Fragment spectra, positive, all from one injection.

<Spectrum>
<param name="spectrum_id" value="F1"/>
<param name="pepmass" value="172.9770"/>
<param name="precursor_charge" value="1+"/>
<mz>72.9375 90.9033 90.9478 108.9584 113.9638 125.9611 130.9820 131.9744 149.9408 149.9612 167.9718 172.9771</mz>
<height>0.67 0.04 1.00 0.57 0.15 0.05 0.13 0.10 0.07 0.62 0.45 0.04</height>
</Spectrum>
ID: Likely inorganic or metal-containing ion. (p = 0.80). Eluted at 0.5 min.

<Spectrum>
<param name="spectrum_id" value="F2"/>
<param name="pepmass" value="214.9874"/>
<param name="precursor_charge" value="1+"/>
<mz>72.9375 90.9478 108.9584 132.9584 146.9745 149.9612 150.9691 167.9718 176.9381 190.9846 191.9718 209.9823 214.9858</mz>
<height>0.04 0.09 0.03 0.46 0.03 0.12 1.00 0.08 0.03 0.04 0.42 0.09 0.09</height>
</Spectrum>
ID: Likely inorganic or metal-containing ion. (p = 0.80). Eluted at 0.6 min.

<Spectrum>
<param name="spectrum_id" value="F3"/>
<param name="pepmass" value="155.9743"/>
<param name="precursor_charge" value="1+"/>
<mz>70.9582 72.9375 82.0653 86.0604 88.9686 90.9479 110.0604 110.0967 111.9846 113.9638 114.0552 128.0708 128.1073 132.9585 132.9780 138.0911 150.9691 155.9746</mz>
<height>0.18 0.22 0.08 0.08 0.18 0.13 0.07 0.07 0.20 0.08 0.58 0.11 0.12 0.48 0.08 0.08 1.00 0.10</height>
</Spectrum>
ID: Likely inorganic or metal-containing ion. This scan alone may not settle the call. (p = 0.78). Eluted at 0.7 min.

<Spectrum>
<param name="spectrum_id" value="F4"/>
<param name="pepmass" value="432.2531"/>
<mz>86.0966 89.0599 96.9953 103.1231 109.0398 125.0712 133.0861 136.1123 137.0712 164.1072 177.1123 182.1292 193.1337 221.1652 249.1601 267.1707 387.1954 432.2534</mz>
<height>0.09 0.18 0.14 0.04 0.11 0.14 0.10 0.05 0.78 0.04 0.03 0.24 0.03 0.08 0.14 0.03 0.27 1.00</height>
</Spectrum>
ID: Candidate ion formulas, none certain: C20H38N3O5S+ 0.48. Neutral losses: C2H7N to 387.1954. Small ions: 164.1072 C10H14NO+, 137.0712 C7H9N2O+, 136.1123 C9H14N+, 133.0861 C6H13O3+, 125.0712 C6H9N2O+, 109.0398 C5H5N2O+, 89.0599 C4H9O2+, 86.0966 C5H12N+. Eluted at 0.7 min.

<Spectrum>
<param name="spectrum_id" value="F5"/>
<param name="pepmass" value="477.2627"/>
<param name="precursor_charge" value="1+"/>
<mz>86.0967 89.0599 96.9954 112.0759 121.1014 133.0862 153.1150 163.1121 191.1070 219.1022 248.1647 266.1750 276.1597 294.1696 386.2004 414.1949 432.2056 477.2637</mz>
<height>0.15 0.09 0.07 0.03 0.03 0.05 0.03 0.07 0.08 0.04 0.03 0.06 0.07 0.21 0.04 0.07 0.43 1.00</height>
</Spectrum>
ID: Neutral losses: C2H7N to 432.2056, C3H9NO2 to 386.2004. Small ions: 163.1121 C11H15O+, 133.0862 C6H13O3+, 121.1014 C9H13+, 112.0759 C6H10NO+, 89.0599 C4H9O2+, 86.0967 C5H12N+. Eluted at 0.7 min.

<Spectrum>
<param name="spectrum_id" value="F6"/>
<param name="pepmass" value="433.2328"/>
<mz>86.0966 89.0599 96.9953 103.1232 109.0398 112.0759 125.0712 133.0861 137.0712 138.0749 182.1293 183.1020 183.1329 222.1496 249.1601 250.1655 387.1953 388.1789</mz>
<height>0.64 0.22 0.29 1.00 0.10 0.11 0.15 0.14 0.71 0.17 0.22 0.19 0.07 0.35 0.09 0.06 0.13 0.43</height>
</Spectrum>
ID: Small ions: 137.0712 C7H9N2O+, 133.0861 C6H13O3+, 125.0712 C6H9N2O+, 112.0759 C6H10NO+, 109.0398 C5H5N2O+, 103.1232 C5H15N2+, 89.0599 C4H9O2+, 86.0966 C5H12N+. Eluted at 0.8 min.

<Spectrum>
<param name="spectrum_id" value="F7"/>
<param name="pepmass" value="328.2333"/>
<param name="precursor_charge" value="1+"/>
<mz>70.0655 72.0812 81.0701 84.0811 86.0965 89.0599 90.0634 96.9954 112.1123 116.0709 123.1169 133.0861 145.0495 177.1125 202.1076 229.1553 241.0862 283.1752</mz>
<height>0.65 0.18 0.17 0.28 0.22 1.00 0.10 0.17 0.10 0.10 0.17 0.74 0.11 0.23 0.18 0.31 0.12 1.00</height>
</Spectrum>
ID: Neutral losses: C2H7N to 283.1752. Small ions: 123.1169 C9H15+, 116.0709 C5H10NO2+, 112.1123 C7H14N+, 89.0599 C4H9O2+, 86.0965 C5H12N+, 84.0811 C5H10N+, 81.0701 C6H9+, 72.0812 C4H10N+, 70.0655 C4H8N+. Eluted at 0.8 min.

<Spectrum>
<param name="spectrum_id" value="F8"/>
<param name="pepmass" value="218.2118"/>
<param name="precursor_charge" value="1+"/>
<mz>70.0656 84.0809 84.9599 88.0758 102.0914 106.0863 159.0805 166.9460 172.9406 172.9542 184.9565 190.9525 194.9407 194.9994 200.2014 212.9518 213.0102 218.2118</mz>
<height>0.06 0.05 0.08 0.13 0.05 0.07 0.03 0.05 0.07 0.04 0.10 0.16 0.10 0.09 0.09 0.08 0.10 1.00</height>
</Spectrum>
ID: Tentative composition C12H28NO2+. Eluted at 0.8 min.

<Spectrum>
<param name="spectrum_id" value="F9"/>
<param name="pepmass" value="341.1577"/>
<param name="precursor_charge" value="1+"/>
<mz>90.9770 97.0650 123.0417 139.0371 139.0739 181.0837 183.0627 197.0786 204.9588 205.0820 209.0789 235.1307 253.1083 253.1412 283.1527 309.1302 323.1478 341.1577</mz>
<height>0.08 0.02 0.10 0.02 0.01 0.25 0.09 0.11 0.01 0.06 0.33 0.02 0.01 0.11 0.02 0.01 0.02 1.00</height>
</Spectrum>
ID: Tentative composition C15H26NaO7+. (p = 0.60). Eluted at 0.9 min.
Assigned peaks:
  341.1577 precursor
  323.1478 C15H24NaO6+ (H2O lost)
  309.1302 C14H22NaO6+ (CH4O lost)
  283.1527 C13H24NaO5+ (C2H2O2 lost)
  253.1412 C12H22NaO4+ (C3H4O3 lost)
  253.1083 C13H17O5+ (C2H9NaO2 lost)
  235.1307 C12H20NaO3+
  209.0789 C9H14NaO4+
  197.0786 C8H14NaO4+
  183.0627 C7H12NaO4+
  181.0837 C8H14NaO3+
  139.0739 C6H12NaO2+
  139.0371 C5H8NaO3+
  123.0417 C5H8NaO2+
  97.0650 C6H9O+

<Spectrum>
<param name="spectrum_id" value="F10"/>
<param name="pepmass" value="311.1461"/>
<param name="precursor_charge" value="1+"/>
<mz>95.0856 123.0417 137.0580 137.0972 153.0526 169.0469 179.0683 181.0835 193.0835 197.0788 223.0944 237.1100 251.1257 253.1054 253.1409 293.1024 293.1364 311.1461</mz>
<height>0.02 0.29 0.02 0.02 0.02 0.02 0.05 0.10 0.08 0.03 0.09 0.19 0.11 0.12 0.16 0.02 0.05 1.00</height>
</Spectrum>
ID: C14H24NaO6+; most likely C14H24O6 as [M+Na]+. No structure assigned. (p = 0.87). Eluted at 0.9 min.
Assigned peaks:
  311.1461 precursor
  293.1364 C14H22NaO5+ (H2O lost)
  253.1409 C12H22NaO4+ (C2H2O2 lost)
  253.1054 C11H18NaO5+ (C3H6O lost)
  251.1257 C12H20NaO4+ (C2H4O2 lost)
  237.1100 C11H18NaO4+ (C3H6O2 lost)
  223.0944 C10H16NaO4+ (C4H8O2 lost)
  197.0788 C8H14NaO4+
  193.0835 C9H14NaO3+
  181.0835 C8H14NaO3+
  179.0683 C8H12NaO3+
  169.0469 C6H10NaO4+
  153.0526 C6H10NaO3+
  137.0972 C9H13O+
  137.0580 C6H10NaO2+
  123.0417 C5H8NaO2+
  95.0856 C7H11+

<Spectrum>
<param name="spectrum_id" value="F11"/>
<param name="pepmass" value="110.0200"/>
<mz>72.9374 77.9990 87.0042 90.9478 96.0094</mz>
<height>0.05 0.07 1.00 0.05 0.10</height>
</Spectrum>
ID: Likely magnesium adduct ion: MgC2H4N3O+. (p = 0.92). Eluted at 0.9 min.

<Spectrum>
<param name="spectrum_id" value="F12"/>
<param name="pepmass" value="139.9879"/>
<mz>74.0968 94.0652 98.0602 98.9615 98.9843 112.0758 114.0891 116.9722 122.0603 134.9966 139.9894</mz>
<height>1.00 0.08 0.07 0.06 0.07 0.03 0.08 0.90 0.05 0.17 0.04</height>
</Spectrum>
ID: No confident match or formula. Eluted at 0.9 min.

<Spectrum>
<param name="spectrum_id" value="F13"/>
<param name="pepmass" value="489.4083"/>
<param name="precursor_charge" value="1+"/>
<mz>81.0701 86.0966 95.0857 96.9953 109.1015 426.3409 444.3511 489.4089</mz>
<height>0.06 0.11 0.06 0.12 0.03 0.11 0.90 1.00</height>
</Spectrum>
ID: Candidate ion formulas, none certain: C27H57N2O3S+ 0.11. Neutral losses: C2H7N to 444.3511. Small ions: 95.0857 C7H11+, 86.0966 C5H12N+, 81.0701 C6H9+. Eluted at 1.0 min.

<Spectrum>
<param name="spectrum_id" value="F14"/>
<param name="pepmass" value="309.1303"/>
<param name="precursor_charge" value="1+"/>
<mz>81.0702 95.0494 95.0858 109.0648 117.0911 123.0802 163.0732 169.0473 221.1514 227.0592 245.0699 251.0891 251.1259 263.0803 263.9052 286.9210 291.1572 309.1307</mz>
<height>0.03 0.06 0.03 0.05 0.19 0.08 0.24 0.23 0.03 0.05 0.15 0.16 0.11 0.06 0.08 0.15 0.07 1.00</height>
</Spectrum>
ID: Tentative composition C11H21N2O8+. This scan alone may not settle the call. Eluted at 1.0 min.

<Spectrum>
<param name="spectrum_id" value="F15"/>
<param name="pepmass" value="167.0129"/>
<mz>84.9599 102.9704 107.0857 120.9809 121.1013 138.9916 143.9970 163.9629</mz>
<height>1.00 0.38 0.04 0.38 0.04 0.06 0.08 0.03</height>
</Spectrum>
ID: Likely inorganic or metal-containing ion. (p = 0.80). Eluted at 1.1 min.

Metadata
Acquired on: Q Exactive
This injection: run type: blank; method: Scherzo column, positive ESI, Q Exactive
Dataset: Tomato Endophyte Positive Mode
Keywords: Tomato, Endophyte
Accession: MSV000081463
